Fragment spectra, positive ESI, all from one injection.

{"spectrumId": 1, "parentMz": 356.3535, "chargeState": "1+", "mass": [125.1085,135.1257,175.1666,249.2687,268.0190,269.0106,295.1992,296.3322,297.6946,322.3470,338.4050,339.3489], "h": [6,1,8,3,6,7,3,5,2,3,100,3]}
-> The ion is C22H46NO2+. Much of the strong signal is not assigned to this ion. RT 1317 s.

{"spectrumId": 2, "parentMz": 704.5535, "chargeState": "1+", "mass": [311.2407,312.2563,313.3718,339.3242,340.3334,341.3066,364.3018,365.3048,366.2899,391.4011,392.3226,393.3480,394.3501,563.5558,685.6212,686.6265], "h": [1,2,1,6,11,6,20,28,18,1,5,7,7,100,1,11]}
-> Ion formula probably C39H77NO7P+. The selected precursor is its M+2 isotope peak. RT 1322 s.

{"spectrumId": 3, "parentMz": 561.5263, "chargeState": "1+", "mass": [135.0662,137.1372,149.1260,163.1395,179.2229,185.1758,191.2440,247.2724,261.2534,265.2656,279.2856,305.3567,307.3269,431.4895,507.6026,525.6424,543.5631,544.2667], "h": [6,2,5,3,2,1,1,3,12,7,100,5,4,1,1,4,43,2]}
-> Ion formula probably C37H69O3+. A better scan would help confirm this. Much of the strong signal is not assigned to this ion. RT 1316 s.

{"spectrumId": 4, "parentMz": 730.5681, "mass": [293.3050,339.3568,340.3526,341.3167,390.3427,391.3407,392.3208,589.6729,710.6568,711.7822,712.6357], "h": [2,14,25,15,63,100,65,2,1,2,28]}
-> Ion formula probably C41H79NO7P+. The selected precursor is its M+2 isotope peak. RT 1320 s.

{"spectrumId": 5, "parentMz": 772.6241, "chargeState": "1+", "mass": [184.0775,185.1716,630.7382,631.6685,729.6498,772.6302], "h": [100,1,3,11,2,13], "ann": ["C12H10NO+","","","","","precursor"]}
-> A weak lead: PC O-36:2, C44H86NO7P, [M+H]+. A better scan would help confirm this. Estimated probability 0.67. RT 1320 s.

{"spectrumId": 6, "parentMz": 758.6084, "chargeState": "1+", "mass": [184.0375,494.4372,504.3730,617.5833,635.3865,660.6652,697.6946,698.5750,699.5724], "h": [100,2,8,96,1,1,2,12,6], "ann": ["C4H11NO5P+","","","","","","","","C41H80O6P+"]}
-> Probably PE O-38:2, C43H84NO7P, as [M+H]+. Estimated probability 0.81. RT 1320 s.

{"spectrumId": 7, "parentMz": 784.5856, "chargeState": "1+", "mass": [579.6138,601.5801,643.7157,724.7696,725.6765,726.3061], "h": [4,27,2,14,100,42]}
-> Ion formula probably C42H84NNaO8P+. A better scan would help confirm this. Much of the strong signal is not assigned to this ion. RT 1327 s.

{"spectrumId": 8, "parentMz": 796.6243, "chargeState": "1+", "mass": [184.0176,510.4917,612.5123,613.6005,654.7033,655.6235,735.8394,736.5966,737.5776], "h": [100,2,1,2,4,40,10,56,20], "ann": ["C7H7NO3P+","","","","","","","","C43H80NO6P+•"]}
-> Ion formula probably C46H87NO7P+. A better scan would help confirm this. Estimated probability 0.79. RT 1314 s.

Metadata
Organism: Homo sapiens
Mass spectrometer: LTQ Orbitrap Velos
Time: 48 h
Material: cells
Treatment: viral protein NSP12 plasmid
Strain: HEK293T
Title: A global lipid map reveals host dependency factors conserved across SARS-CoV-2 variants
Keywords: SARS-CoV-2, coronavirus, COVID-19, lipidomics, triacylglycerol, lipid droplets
